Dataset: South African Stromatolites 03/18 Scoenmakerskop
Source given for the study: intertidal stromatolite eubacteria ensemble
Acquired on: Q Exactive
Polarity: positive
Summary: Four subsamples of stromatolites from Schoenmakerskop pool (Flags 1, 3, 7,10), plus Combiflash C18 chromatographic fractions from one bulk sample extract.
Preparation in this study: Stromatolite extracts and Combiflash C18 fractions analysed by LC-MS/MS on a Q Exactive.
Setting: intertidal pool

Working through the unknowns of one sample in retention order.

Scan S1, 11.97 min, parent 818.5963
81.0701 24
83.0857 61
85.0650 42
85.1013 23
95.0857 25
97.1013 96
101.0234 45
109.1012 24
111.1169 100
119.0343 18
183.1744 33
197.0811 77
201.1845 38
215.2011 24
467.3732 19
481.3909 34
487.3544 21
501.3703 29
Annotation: By mass alone: 119.0343 C4H7O4+, 111.1169 C8H15+, 109.1012 C8H13+, 101.0234 C4H5O3+, 97.1013 C7H13+, 95.0857 C7H11+, 85.1013 C6H13+, 85.0650 C5H9O+, 83.0857 C6H11+, 81.0701 C6H9+. No confident formula. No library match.

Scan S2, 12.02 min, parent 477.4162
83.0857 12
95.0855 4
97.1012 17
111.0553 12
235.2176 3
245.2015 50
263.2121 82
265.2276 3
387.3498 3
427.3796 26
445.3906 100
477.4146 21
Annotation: Neutral losses: CH4O to 445.3906. By mass alone: 111.0553 C5H7N2O+, 97.1012 C7H13+, 83.0857 C6H11+. Candidate ion formulas, none certain: C28H53N4O2+ (score 0.38, explains 97%). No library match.

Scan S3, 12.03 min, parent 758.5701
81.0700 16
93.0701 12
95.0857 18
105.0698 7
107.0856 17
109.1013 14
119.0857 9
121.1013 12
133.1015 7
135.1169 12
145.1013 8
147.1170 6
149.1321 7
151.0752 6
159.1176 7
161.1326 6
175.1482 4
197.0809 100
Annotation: Candidate ion formulas, none certain: C42H81NO8P+ (score 0.89, explains 97%). If right, neutral C42H80NO8P, [M+H]+. Under C42H81NO8P+: fragments: 197.0809 C10H13O4+, 175.1482 C13H19+, 161.1326 C12H17+, 159.1176 C12H15+, 151.0752 C9H11O2+, 149.1321 C11H17+, 147.1170 C11H15+, 145.1013 C11H13+, 135.1169 C10H15+, 119.0857 C9H11+, 109.1013 C8H13+, 107.0856 C8H11+, 105.0698 C8H9+, 95.0857 C7H11+, 93.0701 C7H9+, 81.0700 C6H9+. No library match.
